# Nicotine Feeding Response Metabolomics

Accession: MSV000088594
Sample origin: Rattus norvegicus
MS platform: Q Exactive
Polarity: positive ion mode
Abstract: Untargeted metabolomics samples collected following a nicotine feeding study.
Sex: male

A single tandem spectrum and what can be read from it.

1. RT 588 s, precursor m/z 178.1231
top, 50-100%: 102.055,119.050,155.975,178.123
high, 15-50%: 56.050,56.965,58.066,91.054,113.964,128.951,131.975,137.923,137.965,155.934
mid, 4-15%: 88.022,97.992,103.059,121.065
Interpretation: The ion is C11H16NO+. A better scan would help confirm this. Much of the strong signal is not assigned to this ion.
